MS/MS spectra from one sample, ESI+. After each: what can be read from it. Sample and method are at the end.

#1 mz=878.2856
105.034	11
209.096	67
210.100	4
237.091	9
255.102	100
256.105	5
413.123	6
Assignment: [2M+NH4]+ of C22H22O9; probably Ketoprofen glucuronide, CC(C(=O)OC1OC(C(=O)O)C(O)C(O)C1O)c1cccc(C(=O)c2ccccc2)c1 or a near isomer. Class: Benzene and substituted derivatives. Another ion of the same compound would help confirm this. (p = 0.70). RT 213 s.

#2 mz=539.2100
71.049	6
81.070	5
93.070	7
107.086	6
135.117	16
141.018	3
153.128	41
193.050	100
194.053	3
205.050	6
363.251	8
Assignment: Ion C26H35O12+, likely [M+H]+ of C26H34O12; structure open. (p = 0.87). RT 221 s.

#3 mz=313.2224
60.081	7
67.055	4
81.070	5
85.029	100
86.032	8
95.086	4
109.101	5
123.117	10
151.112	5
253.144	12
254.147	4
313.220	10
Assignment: By mass alone: 109.101 C8H13+, 85.029 C4H5O2+, 81.070 C6H9+, 60.081 C3H10N+. Possible markers: 85.029 (the acylcarnitine marker). RT 210 s.

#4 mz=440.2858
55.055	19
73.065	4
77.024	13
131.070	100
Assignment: Best ion formula, uncertain: C20H42NO9+. (p = 0.70). RT 212 s.

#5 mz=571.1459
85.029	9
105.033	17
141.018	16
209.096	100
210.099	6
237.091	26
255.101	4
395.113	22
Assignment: Neutral losses: C6H8O6 to 395.113. By mass alone: 85.029 C4H5O2+. RT 206 s.

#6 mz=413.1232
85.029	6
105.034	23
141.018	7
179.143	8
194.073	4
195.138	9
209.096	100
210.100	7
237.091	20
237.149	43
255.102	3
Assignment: Neutral losses: C6H8O6 to 237.091. [M+H-H2O]+ of C22H22O9; a weak lead is Ketoprofen glucuronide, CC(C(=O)OC1OC(C(=O)O)C(O)C(O)C1O)c1cccc(C(=O)c2ccccc2)c1 or something close to it. Class: Benzene and substituted derivatives. (p = 0.50). RT 222 s.
Chance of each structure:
Ketoprofen glucuronide, CC(C(=O)OC1OC(C(=O)O)C(O)C(O)C1O)c1cccc(C(=O)c2ccccc2)c1 as [M+H-H2O]+, p=50%
CC(C(=O)OCC(O)C1OC(=O)C(O)=C1O)c1cccc(C(=O)c2ccccc2)c1 as [M+H]+, p=9%
something else, p=41%

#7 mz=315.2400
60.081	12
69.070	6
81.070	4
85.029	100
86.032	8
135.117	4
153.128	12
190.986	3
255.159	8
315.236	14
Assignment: By mass alone: 153.128 C10H17O+, 85.029 C4H5O2+, 69.070 C5H9+, 60.081 C3H10N+. Possible markers: 85.029 (the acylcarnitine marker). RT 217 s.

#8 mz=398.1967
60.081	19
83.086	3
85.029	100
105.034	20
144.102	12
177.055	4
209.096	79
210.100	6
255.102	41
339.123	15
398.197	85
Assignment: Neutral losses: C3H9N to 339.123. Best ion formula, uncertain: C23H28NO5+. (p = 0.67). RT 206 s.

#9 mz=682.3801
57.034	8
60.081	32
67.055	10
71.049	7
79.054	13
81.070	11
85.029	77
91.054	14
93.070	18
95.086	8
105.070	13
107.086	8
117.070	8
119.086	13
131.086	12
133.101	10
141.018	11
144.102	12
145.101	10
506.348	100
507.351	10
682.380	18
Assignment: Neutral losses: C6H8O6 to 506.348. Ion C35H56NO12+, likely [M+H]+ of C35H55NO12; structure open. (p = 0.71). RT 227 s.

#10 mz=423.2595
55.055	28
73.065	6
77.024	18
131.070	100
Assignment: By mass alone: 131.070 C6H11O3+, 77.024 C2H5O3+, 73.065 C4H9O+, 55.055 C4H7+. Ranked ion formulas (unconfirmed): C20H39O9+ (score 0.62, explains 94%); C21H35N4O5+ (score 0.30, explains 94%). The first would be C20H38O9 as [M+H]+. RT 213 s.

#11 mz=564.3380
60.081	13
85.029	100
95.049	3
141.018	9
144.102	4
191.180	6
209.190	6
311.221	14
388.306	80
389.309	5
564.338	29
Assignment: Neutral losses: C6H8O6 to 388.306. By mass alone: 85.029 C4H5O2+, 60.081 C3H10N+. Possible markers: 85.029 (the acylcarnitine marker). Ranked ion formulas (unconfirmed): C27H50NO11+ (score 0.79, explains 94%). RT 220 s.

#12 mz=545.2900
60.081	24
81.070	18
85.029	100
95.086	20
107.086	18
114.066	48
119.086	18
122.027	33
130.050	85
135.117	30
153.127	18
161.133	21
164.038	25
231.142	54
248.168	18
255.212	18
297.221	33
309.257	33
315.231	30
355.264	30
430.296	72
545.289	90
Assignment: Best ion formula, uncertain: C26H45N2O8S+. Another ion of the same compound would help confirm this. (p = 0.53). RT 215 s.

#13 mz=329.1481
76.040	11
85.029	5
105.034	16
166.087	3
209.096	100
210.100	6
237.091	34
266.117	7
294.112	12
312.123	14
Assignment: Neutral losses: NH3 to 312.123, H2O + NH3 to 294.112. By mass alone: 85.029 C4H5O2+, 76.040 C2H6NO2+. Ranked ion formulas (unconfirmed): C18H21N2O4+ (score 0.50, explains 96%). RT 217 s.

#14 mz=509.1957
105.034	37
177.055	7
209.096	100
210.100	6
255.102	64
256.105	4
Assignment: [2M+H]+ of C16H14O3, probably Ketoprofen, CC(C(=O)O)c1cccc(C(=O)c2ccccc2)c1. Class: Benzene and substituted derivatives. Another ion of the same compound would help confirm this. (p = 0.77). RT 207 s.

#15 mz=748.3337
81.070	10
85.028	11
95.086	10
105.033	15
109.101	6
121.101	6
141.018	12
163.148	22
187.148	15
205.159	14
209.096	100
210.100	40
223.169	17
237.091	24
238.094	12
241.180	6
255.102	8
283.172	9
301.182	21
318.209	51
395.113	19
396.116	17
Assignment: By mass alone: 163.148 C12H19+, 121.101 C9H13+, 95.086 C7H11+, 85.028 C4H5O2+, 81.070 C6H9+. RT 205 s.

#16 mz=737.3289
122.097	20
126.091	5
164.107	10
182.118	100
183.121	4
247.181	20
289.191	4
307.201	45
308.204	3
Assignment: By mass alone: 164.107 C10H14NO+, 122.097 C8H12N+. RT 210 s.

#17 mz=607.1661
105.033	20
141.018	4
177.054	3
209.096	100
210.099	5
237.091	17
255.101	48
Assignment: Best ion formula, uncertain: C28H31O15+. (p = 0.83). RT 205 s.

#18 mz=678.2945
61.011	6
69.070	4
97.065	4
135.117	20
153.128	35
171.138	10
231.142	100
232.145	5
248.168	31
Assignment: By mass alone: 171.138 C10H19O2+, 153.128 C10H17O+, 135.117 C10H15+. Ranked ion formulas (unconfirmed): C34H48NO11S+ (score 0.18, explains 91%). RT 213 s.

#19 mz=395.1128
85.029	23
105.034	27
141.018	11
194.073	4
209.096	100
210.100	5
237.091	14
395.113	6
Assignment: [M+H-2H2O]+ of C22H22O9; a weak lead is Ketoprofen glucuronide, CC(C(=O)OC1OC(C(=O)O)C(O)C(O)C1O)c1cccc(C(=O)c2ccccc2)c1 or something close to it. Class: Benzene and substituted derivatives. (p = 0.52). RT 218 s.
Chance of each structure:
Ketoprofen glucuronide, CC(C(=O)OC1OC(C(=O)O)C(O)C(O)C1O)c1cccc(C(=O)c2ccccc2)c1 as [M+H-2H2O]+, p=37%
CC(C(=O)OCC(O)C1OC(=O)C(O)=C1O)c1cccc(C(=O)c2ccccc2)c1 as [M+H-H2O]+, p=11%
something else, p=52%

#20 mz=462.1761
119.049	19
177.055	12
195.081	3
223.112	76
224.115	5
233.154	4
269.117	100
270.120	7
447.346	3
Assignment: Ion C23H28NO9+, likely [M+NH4]+ of C23H24O9; structure open. (p = 0.77). RT 223 s.

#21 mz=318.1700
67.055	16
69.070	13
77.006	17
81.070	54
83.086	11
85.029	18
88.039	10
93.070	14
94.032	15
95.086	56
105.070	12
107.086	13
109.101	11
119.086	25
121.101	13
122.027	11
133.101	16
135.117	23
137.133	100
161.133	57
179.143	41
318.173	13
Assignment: By mass alone: 161.133 C12H17+, 137.133 C10H17+, 119.086 C9H11+, 95.086 C7H11+, 81.070 C6H9+. Ranked ion formulas (unconfirmed): C18H24NO4+ (score 0.87, explains 88%). RT 227 s.

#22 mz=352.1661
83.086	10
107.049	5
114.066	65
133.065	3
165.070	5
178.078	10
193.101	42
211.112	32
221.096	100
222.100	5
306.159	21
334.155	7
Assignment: Ion C20H22N3O3+, likely [M+H]+ of C20H21N3O3; structure open. (p = 0.82). RT 217 s.
Chance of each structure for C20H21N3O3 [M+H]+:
CCc1ccc(-c2ccc(C(=O)NCCC#N)cc2)c(CC(=O)NO)c1, p=14%
CCc1ccc(-c2ccc(C(=O)NCCC#N)cc2CC(=O)NO)cc1, p=4%
something else, p=82%

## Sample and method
Organism or sample type: Homo sapiens
Instrument: Q Exactive
This injection: clinical group: healthy; material: urine; extract: methanol; method: C18 positive ESI, Q Exactive
Dataset: Amerindians UrbanizationGradient
Keywords: feces, urine, skin, urban
Accession: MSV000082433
